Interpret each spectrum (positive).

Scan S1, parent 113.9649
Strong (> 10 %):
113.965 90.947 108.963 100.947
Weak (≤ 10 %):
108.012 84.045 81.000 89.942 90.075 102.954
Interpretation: Reads as inorganic or metal-containing ion. Elutes at 4.1 min.

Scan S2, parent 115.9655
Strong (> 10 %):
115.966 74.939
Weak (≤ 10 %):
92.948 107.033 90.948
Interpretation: Reads as inorganic or metal-containing ion. Elutes at 4.3 min.

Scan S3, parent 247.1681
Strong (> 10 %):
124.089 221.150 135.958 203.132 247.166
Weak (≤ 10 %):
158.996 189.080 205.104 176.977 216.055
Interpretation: Ion formula probably C12H19N6+. A better scan would help confirm this. Some main peaks are unassigned, so the spectrum may be mixed. Elutes at 7.7 min.

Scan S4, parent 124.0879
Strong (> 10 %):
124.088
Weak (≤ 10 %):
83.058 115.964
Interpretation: Ion formula probably C6H10N3+. A better scan would help confirm this. Elutes at 9.1 min.

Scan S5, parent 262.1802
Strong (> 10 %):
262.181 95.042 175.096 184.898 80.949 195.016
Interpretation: Ion formula probably C16H24NO2+. Elutes at 9.7 min.

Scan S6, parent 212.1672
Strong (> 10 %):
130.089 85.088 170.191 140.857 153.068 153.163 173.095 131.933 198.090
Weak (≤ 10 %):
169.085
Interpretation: Not annotated. Elutes at 11.5 min.

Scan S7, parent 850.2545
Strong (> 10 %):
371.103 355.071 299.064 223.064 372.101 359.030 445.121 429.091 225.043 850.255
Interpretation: Reads as siloxane background ion. A better scan would help confirm this. Elutes at 12.1 min.

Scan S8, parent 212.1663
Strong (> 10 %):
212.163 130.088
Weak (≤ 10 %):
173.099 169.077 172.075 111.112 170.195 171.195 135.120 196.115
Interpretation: Ion formula C12H22NO2+; adduct and structure open. A better scan would help confirm this. Elutes at 12.6 min.

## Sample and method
Mass spectrometer: maXis
Run type: pooled QC
Title: CalTech murine model autism study
Keywords: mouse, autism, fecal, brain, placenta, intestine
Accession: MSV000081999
